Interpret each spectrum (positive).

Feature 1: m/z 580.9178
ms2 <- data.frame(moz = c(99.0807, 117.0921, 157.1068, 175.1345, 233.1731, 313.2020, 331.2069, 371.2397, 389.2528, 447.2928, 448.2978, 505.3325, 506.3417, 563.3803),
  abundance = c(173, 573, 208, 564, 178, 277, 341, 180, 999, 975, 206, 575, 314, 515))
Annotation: Fragments with one fitting formula: 117.0921 C6H13O2+, 99.0807 C6H11O+. Observed at 8.6 min.

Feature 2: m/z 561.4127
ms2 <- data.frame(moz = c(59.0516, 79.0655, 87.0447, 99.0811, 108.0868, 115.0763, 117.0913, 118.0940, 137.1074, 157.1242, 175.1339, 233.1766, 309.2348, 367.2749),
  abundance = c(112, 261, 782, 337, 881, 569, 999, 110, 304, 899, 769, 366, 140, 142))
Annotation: Fragments with one fitting formula: 137.1074 C8H13N2+, 117.0913 C6H13O2+, 115.0763 C6H11O2+, 99.0811 C6H11O+, 87.0447 C4H7O2+. Observed at 8.6 min.

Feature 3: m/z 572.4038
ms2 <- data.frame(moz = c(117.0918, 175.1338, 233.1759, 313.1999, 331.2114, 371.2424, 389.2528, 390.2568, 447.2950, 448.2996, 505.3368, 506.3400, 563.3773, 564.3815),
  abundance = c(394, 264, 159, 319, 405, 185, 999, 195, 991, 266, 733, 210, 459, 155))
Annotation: Fragments with one fitting formula: 117.0918 C6H13O2+. Observed at 8.7 min.

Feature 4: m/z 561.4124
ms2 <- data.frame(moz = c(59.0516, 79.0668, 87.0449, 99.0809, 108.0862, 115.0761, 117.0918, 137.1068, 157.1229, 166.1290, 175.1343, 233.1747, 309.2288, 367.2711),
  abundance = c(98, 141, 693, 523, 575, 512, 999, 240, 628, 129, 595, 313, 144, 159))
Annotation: Fragments with one fitting formula: 157.1229 C9H17O2+, 117.0918 C6H13O2+, 115.0761 C6H11O2+, 99.0809 C6H11O+, 87.0449 C4H7O2+. Observed at 8.7 min.

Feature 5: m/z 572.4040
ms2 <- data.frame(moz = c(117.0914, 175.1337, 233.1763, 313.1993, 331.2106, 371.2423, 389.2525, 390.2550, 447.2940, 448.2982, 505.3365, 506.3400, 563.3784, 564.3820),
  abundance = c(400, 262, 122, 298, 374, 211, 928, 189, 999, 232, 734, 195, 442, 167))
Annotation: Tentative composition C27H58NO11+. This spectrum alone may not be enough to confirm it. Much of the strong signal is not assigned to this ion. Observed at 8.7 min.

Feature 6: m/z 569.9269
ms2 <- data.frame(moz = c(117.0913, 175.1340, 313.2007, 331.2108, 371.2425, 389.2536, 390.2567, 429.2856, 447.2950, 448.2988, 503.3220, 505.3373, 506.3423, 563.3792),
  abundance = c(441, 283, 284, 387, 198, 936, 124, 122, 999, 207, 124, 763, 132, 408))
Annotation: Fragments with one fitting formula: 117.0913 C6H13O2+. Observed at 8.7 min.

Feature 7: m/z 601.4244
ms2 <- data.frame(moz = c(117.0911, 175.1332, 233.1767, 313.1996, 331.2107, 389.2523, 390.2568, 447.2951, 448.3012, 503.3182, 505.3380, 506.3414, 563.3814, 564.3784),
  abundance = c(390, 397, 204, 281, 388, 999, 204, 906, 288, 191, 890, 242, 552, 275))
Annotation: No confident match or formula. Observed at 8.8 min.

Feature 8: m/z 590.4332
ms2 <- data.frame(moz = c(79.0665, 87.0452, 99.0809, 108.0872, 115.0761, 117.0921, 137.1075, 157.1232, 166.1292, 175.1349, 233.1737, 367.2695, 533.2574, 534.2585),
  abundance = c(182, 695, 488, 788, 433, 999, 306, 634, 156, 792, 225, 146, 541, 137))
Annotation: Fragments with one fitting formula: 157.1232 C9H17O2+, 137.1075 C8H13N2+, 117.0921 C6H13O2+, 115.0761 C6H11O2+, 99.0809 C6H11O+. Observed at 8.9 min.

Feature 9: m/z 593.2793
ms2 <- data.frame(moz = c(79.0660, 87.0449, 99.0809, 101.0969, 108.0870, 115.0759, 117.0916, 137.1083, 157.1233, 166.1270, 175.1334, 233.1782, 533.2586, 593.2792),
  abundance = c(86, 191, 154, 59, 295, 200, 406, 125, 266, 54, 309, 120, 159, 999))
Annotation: Losses from the precursor: C2H4O2 to 533.2586. Fragments with one fitting formula: 157.1233 C9H17O2+, 137.1083 C8H13N2+, 117.0916 C6H13O2+, 115.0759 C6H11O2+, 101.0969 C6H13O+, 99.0809 C6H11O+, 87.0449 C4H7O2+. Observed at 8.9 min.

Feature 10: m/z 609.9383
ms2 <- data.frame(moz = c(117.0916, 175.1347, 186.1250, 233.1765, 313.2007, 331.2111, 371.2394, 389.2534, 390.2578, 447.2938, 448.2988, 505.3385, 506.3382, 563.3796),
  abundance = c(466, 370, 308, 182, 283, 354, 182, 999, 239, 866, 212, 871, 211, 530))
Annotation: Fragments with one fitting formula: 117.0916 C6H13O2+. Observed at 8.9 min.

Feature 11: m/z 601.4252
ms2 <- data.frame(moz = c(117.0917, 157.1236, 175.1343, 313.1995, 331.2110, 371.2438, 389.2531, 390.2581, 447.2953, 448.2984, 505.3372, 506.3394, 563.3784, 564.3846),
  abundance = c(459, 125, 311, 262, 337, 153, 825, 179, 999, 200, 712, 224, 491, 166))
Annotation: Fragments with one fitting formula: 157.1236 C9H17O2+, 117.0917 C6H13O2+. Observed at 8.9 min.

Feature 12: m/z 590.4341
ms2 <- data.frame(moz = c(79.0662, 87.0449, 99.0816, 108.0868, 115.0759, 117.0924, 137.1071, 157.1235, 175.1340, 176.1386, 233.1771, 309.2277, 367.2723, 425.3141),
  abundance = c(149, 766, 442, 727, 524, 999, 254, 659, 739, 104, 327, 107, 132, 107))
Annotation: Fragments with one fitting formula: 157.1235 C9H17O2+, 137.1071 C8H13N2+, 115.0759 C6H11O2+, 87.0449 C4H7O2+. Observed at 8.9 min.

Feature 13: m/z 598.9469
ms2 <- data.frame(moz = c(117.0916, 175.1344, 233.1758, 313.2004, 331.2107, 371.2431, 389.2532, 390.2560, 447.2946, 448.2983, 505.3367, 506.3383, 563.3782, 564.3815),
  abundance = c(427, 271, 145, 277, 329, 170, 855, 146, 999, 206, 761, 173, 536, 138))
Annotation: Fragments with one fitting formula: 117.0916 C6H13O2+. Observed at 8.9 min.

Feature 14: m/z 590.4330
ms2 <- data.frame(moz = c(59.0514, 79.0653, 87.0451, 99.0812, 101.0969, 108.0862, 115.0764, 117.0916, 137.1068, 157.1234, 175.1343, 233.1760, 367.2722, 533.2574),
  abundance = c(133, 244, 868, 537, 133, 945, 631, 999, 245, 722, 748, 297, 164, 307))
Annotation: Fragments with one fitting formula: 157.1234 C9H17O2+, 117.0916 C6H13O2+, 115.0764 C6H11O2+, 101.0969 C6H13O+, 99.0812 C6H11O+, 87.0451 C4H7O2+. Observed at 8.9 min.

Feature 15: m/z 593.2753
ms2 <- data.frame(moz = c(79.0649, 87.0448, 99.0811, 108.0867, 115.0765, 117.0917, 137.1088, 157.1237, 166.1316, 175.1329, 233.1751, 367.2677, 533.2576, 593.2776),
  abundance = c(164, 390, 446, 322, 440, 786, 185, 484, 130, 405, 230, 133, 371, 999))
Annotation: Fragments with one fitting formula: 117.0917 C6H13O2+, 115.0765 C6H11O2+, 99.0811 C6H11O+, 87.0448 C4H7O2+. Observed at 9.0 min.

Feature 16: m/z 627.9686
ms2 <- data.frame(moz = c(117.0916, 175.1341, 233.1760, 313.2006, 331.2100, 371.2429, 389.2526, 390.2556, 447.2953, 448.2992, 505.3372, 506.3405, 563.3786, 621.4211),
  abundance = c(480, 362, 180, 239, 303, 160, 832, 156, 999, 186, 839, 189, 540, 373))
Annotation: Fragments with one fitting formula: 117.0916 C6H13O2+. Observed at 9.1 min.

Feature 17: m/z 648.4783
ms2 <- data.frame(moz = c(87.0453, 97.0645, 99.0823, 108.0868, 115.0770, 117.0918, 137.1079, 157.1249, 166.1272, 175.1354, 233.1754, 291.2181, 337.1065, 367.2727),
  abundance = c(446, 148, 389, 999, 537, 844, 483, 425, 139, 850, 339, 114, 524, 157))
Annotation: Fragments with one fitting formula: 137.1079 C8H13N2+, 117.0918 C6H13O2+. Observed at 9.3 min.

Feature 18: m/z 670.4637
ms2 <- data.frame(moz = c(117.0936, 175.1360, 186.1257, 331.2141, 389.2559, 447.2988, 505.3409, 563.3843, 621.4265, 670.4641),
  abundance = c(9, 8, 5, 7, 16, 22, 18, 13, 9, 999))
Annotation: Candidate ion formulas, none certain: C35H64N3O9+, score 0.10. Observed at 9.3 min.

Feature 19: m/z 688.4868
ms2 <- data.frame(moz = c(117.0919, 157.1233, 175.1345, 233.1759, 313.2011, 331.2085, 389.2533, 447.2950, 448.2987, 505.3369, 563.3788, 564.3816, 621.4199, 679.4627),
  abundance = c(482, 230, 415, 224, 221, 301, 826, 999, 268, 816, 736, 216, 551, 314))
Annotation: Fragments with one fitting formula: 157.1233 C9H17O2+, 117.0919 C6H13O2+. Observed at 9.5 min.

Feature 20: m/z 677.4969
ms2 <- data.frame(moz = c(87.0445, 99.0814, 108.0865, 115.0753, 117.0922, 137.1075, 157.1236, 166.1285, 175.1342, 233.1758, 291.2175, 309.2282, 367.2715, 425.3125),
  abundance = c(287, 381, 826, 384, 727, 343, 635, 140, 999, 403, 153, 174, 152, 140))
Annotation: Fragments with one fitting formula: 157.1236 C9H17O2+, 137.1075 C8H13N2+, 99.0814 C6H11O+, 87.0445 C4H7O2+. Observed at 9.5 min.

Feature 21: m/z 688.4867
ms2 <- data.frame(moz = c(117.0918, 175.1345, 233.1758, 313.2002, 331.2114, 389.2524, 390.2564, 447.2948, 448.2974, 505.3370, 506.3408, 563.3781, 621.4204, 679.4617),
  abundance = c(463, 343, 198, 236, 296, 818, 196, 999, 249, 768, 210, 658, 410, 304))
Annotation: Fragments with one fitting formula: 117.0918 C6H13O2+. Observed at 9.5 min.

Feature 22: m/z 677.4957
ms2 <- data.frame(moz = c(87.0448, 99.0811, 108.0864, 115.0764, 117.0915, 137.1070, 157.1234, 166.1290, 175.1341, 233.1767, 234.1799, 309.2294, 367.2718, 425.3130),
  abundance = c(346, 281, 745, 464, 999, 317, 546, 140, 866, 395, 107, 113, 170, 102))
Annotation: Fragments with one fitting formula: 157.1234 C9H17O2+, 137.1070 C8H13N2+, 117.0915 C6H13O2+, 115.0764 C6H11O2+, 99.0811 C6H11O+, 87.0448 C4H7O2+. Observed at 9.5 min.

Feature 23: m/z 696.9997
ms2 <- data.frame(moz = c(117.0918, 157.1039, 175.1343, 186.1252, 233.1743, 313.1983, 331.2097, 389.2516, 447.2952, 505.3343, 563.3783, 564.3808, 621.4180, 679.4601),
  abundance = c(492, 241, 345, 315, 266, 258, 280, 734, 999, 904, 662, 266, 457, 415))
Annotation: Fragments with one fitting formula: 117.0918 C6H13O2+. Observed at 9.5 min.

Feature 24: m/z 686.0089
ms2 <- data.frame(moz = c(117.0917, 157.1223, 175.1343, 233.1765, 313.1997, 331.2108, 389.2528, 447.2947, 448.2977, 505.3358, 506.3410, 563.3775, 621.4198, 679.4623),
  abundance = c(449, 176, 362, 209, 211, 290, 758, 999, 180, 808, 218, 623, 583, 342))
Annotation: Fragments with one fitting formula: 117.0917 C6H13O2+. Observed at 9.5 min.

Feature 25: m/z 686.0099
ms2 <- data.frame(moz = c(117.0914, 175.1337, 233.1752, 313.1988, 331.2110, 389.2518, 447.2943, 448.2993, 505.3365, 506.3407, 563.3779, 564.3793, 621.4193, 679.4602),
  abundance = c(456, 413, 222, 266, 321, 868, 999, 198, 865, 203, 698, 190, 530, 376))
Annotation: Fragments with one fitting formula: 117.0914 C6H13O2+. Observed at 9.6 min.

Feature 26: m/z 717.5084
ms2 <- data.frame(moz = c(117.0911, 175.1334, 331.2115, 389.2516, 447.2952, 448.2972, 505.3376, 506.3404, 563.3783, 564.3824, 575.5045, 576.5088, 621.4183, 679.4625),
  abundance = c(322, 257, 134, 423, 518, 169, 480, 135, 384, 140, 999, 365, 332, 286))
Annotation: Unassigned. Observed at 9.7 min.

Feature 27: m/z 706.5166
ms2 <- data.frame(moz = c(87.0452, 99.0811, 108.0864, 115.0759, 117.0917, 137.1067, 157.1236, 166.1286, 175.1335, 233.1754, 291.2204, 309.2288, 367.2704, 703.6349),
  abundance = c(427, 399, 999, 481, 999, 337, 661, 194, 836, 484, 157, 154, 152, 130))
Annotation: Fragments with one fitting formula: 157.1236 C9H17O2+, 117.0917 C6H13O2+, 115.0759 C6H11O2+, 99.0811 C6H11O+. Observed at 9.7 min.

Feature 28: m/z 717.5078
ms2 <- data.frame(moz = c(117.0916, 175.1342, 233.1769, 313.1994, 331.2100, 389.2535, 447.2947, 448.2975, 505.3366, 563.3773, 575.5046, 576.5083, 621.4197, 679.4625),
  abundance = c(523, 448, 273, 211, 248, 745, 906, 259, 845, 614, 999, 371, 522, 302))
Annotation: Fragments with one fitting formula: 117.0916 C6H13O2+. Observed at 9.7 min.

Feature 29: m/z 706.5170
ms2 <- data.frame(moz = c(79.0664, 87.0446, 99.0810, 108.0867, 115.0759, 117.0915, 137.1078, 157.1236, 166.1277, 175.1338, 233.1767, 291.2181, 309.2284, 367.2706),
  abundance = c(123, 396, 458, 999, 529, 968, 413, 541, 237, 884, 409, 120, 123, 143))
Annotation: Fragments with one fitting formula: 157.1236 C9H17O2+, 137.1078 C8H13N2+, 117.0915 C6H13O2+, 115.0759 C6H11O2+, 99.0810 C6H11O+, 87.0446 C4H7O2+. Observed at 9.7 min.

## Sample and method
Source given for the study: food metagenome
Instrument: maXis
Material: Strawberries_raw
Study: Qemistree Food data set with inputs
